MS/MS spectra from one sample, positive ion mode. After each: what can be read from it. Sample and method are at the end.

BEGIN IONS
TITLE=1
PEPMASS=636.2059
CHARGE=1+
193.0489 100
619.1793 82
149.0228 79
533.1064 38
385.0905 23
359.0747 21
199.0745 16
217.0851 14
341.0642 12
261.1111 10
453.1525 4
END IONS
Ion C33H34NO12+, likely [M+NH4]+ of C33H30O12; structure open. Retention 740 s.
Peaks:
149.0228 C8H5O3+
193.0489 C10H9O4+
199.0745 C13H11O2+
217.0851 C13H13O3+
261.1111 C15H17O4+
341.0642 C18H13O7+
359.0747 C18H15O8+
385.0905 C20H17O8+
453.1525 C25H25O8+
533.1064 C28H21O11+
619.1793 C33H31O12+ (loss of NH3)

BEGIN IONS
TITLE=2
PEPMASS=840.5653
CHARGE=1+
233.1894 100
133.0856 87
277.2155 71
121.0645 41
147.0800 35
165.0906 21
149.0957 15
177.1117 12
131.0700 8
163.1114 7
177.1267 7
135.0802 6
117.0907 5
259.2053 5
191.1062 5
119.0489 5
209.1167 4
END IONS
Tentatively Triton X-100.14, CC(C)(C)CC(C)(C)c1ccc(OCCOCCOCCOCCOCCOCCOCCOCCOCCOCCOCCOCCOCCOCCO)cc1 or a related isomer (C42H78O15, [M+NH4]+). Retention 742 s.
Structure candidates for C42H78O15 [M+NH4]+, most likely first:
Triton X-100.14, CC(C)(C)CC(C)(C)c1ccc(OCCOCCOCCOCCOCCOCCOCCOCCOCCOCCOCCOCCOCCOCCO)cc1 0.35
CCCCCCCCc1ccc(OCCOCCOCCOCCOCCOCCOCCOCCOCCOCCOCCOCCOCCOCCO)cc1 0.15
other 0.50
Peaks:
117.0907 C6H13O2+
119.0489 C8H7O+
121.0645 C8H9O+
131.0700 C6H11O3+
133.0856 C6H13O3+
135.0802 C9H11O+
147.0800 C10H11O+
149.0957 C10H13O+
163.1114 C11H15O+
165.0906 C10H13O2+
177.1117 C8H17O4+
177.1267 C12H17O+
191.1062 C12H15O2+
209.1167 C12H17O3+
233.1894 C16H25O+
259.2053 C18H27O+
277.2155 C18H29O2+

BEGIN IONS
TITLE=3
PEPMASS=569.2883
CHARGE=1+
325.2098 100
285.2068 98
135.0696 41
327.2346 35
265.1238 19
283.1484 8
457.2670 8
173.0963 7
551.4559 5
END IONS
Tentative composition C36H41O6+. This scan alone may not settle the call. Retention 744 s.

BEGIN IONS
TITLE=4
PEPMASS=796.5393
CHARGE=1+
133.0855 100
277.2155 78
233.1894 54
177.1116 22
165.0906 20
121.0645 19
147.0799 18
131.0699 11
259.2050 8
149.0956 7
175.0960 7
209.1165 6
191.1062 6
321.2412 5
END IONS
Tentatively Triton X-100.13, CC(C)(C)CC(C)(C)c1ccc(OCCOCCOCCOCCOCCOCCOCCOCCOCCOCCOCCOCCOCCO)cc1 or a related isomer (C40H74O14, [M+NH4]+). Retention 751 s.
Structure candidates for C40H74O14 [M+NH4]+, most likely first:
Triton X-100.13, CC(C)(C)CC(C)(C)c1ccc(OCCOCCOCCOCCOCCOCCOCCOCCOCCOCCOCCOCCOCCO)cc1 0.36
CCCCCCCCc1ccc(OCCOCCOCCOCCOCCOCCOCCOCCOCCOCCOCCOCCOCCO)cc1 0.13
other 0.51
Peaks:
121.0645 C8H9O+
131.0699 C6H11O3+
133.0855 C6H13O3+
147.0799 C10H11O+
149.0956 C10H13O+
165.0906 C10H13O2+
175.0960 C8H15O4+
177.1116 C8H17O4+
191.1062 C12H15O2+
209.1165 C12H17O3+
233.1894 C16H25O+
259.2050 C18H27O+
277.2155 C18H29O2+
321.2412 C20H33O3+

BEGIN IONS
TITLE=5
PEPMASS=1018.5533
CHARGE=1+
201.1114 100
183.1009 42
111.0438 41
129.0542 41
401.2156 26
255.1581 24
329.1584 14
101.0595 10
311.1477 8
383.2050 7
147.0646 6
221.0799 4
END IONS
Ion C50H84NO20+, likely [M+NH4]+ of C50H80O20; structure open. Retention 752 s.
Structure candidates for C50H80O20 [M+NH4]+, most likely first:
O=C1CCCCC(=O)OCCCCOC(=O)CCCCC(=O)OCCCCOC(=O)CCCCC(=O)OCCCCOC(=O)CCCCC(=O)OCCCCOC(=O)CCCCC(=O)OCCCCO1 0.20
other 0.80
Peaks:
101.0595 C5H9O2+
111.0438 C6H7O2+
129.0542 C6H9O3+
147.0646 C6H11O4+
183.1009 C10H15O3+
201.1114 C10H17O4+
221.0799 C12H13O4+
255.1581 C14H23O4+
311.1477 C16H23O6+
329.1584 C16H25O7+
383.2050 C20H31O7+
401.2156 C20H33O8+

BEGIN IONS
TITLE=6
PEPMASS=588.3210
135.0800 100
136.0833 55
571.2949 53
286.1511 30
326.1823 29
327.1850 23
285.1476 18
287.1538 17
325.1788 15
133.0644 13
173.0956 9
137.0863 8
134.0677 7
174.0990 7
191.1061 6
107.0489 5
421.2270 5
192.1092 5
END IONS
Tentative composition C36H44NO6+. The selected precursor is its M+2 isotope peak. Retention 754 s.

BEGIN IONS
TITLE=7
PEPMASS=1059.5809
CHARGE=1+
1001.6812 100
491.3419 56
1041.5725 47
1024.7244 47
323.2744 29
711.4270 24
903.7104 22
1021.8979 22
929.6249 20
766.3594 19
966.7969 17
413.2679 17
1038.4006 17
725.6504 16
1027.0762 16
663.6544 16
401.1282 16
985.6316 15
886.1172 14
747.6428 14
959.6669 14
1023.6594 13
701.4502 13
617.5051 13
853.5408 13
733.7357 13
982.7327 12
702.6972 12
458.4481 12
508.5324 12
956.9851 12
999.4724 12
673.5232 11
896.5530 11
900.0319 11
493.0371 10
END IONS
Tentative composition C52H87N2O20+. Another ion of the same compound would help confirm this. Retention 757 s.

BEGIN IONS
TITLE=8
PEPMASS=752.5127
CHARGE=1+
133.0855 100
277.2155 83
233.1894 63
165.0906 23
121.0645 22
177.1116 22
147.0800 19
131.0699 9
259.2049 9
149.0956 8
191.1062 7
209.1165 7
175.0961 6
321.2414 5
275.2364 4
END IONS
Tentatively CC(C)(C)CC(C)(C)c1ccc(OCCOCCOCCOCCOCCOCCOCCOCCOCCOCCOCCOCCO)cc1 or a related isomer (C38H70O13, [M+NH4]+). Retention 757 s.
Structure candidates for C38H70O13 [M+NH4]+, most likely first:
CC(C)(C)CC(C)(C)c1ccc(OCCOCCOCCOCCOCCOCCOCCOCCOCCOCCOCCOCCO)cc1 0.32
CCCCCCCCc1ccc(OCCOCCOCCOCCOCCOCCOCCOCCOCCOCCOCCOCCO)cc1 0.17
other 0.51
Peaks:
121.0645 C8H9O+
131.0699 C6H11O3+
133.0855 C6H13O3+
147.0800 C10H11O+
149.0956 C10H13O+
165.0906 C10H13O2+
175.0961 C8H15O4+
177.1116 C8H17O4+
191.1062 C12H15O2+
209.1165 C12H17O3+
233.1894 C16H25O+
259.2049 C18H27O+
275.2364 C19H31O+
277.2155 C18H29O2+
321.2414 C20H33O3+

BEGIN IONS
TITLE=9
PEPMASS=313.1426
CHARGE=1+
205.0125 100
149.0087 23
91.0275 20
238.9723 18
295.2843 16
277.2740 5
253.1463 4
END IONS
Ion formula C19H21O4+; adduct and structure open. This scan alone may not settle the call. Some main peaks are unassigned, so the spectrum may be mixed. Retention 764 s.

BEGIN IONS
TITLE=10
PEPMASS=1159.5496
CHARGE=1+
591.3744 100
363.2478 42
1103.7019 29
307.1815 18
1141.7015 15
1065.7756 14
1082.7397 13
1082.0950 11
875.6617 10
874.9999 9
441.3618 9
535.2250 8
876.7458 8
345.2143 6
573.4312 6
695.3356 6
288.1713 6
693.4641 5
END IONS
Tentative composition C72H80NaO12+. Another ion of the same compound would help confirm this. Retention 769 s.

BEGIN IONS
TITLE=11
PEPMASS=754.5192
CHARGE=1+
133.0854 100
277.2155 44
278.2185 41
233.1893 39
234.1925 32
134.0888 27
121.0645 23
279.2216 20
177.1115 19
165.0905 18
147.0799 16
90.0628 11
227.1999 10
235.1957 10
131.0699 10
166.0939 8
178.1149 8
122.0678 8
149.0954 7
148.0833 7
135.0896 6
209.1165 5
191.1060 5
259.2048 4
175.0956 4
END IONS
Ion C38H74NO13+, likely [M+NH4]+ of C38H70O13; structure open. The selected precursor is its M+2 isotope peak. Retention 769 s.

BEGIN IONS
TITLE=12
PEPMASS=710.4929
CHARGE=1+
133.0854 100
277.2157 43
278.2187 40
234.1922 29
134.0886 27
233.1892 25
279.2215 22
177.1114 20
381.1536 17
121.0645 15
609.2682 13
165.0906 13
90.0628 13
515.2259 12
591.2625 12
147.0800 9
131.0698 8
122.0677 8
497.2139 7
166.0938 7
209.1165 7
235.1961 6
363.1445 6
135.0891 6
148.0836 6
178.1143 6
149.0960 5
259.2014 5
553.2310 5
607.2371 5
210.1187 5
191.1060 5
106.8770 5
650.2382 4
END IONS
Tentative composition C36H70NO12+. The selected precursor is its M+2 isotope peak. Retention 778 s.

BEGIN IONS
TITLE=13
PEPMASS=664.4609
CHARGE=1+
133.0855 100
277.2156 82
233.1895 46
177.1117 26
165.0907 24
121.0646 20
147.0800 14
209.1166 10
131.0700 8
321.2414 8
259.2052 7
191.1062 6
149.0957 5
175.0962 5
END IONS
Tentatively Oxtoxynol-10, CC(C)(C)CC(C)(C)c1ccc(OCCOCCOCCOCCOCCOCCOCCOCCOCCOCCO)cc1 or a related isomer (C34H62O11, [M+NH4]+). Retention 779 s.
Structure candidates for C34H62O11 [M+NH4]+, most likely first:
Oxtoxynol-10, CC(C)(C)CC(C)(C)c1ccc(OCCOCCOCCOCCOCCOCCOCCOCCOCCOCCO)cc1 0.32
CCCCCCCCc1ccc(OCCOCCOCCOCCOCCOCCOCCOCCOCCOCCO)cc1 0.09
CCCCCC(C)(C)c1ccc(OCCOCCOCCOCCOCCOCCOCCOCCOCCOCCO)cc1 0.03
other 0.56
Peaks:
121.0646 C8H9O+
131.0700 C6H11O3+
133.0855 C6H13O3+
147.0800 C10H11O+
149.0957 C10H13O+
165.0907 C10H13O2+
175.0962 C8H15O4+
177.1117 C8H17O4+
191.1062 C12H15O2+
209.1166 C12H17O3+
233.1895 C16H25O+
259.2052 C18H27O+
277.2156 C18H29O2+
321.2414 C20H33O3+

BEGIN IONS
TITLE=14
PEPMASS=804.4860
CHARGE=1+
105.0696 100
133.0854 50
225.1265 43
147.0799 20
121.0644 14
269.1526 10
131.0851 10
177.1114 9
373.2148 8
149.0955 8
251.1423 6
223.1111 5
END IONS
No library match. No formula scored well. Low-mass fragments fit 149.0955 C10H13O+, 133.0854 C6H13O3+, 131.0851 C10H11+, 121.0644 C8H9O+, 105.0696 C8H9+. Possible markers: 133.0854 (polyethylene glycol unit). Retention 780 s.

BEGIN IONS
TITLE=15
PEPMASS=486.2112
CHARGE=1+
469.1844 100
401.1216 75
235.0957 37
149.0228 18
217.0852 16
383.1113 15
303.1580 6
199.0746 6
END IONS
Ion C26H32NO8+, likely [M+NH4]+ of C26H28O8; structure open. Retention 785 s.
Structure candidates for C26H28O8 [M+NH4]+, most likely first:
CC1(C)COC(=O)c2cccc(c2)C(=O)OCC(C)(C)COC(=O)c2cccc(c2)C(=O)OC1 0.17
CC1(C)COC(=O)c2ccc(cc2)C(=O)OCC(C)(C)COC(=O)c2ccc(cc2)C(=O)OC1 0.16
O=C1OCCCCCOC(=O)c2ccc(cc2)C(=O)OCCCCCOC(=O)c2ccc1cc2 0.15
CC1(C)COC(=O)c2ccccc2C(=O)OCC(C)(C)COC(=O)c2ccccc2C(=O)OC1 0.04
other 0.48
Peaks:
149.0228 C8H5O3+
199.0746 C13H11O2+
217.0852 C13H13O3+
235.0957 C13H15O4+
303.1580 C18H23O4+
383.1113 C21H19O7+
401.1216 C21H21O8+ (loss of C5H11N)
469.1844 C26H29O8+ (loss of NH3)

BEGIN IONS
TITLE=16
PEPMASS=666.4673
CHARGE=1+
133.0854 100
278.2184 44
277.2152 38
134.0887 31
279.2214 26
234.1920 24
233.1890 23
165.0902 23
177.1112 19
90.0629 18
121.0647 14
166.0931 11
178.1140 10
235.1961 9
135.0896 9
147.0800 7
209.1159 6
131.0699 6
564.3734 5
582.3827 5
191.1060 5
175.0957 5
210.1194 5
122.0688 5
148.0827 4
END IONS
Tentative composition C34H66NO11+. The selected precursor is its M+2 isotope peak. Retention 789 s.

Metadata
Source: Homo sapiens
Mass spectrometer: LTQ Orbitrap Velos
Study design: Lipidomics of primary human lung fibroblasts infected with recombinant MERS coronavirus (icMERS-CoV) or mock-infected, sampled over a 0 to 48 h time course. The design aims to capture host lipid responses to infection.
Sample: method: lipidomics LC-MS/MS, HSST3 column, positive mode; material: primary lung fibroblasts; treatment: icMERS-CoV infection; time: 0 h
Data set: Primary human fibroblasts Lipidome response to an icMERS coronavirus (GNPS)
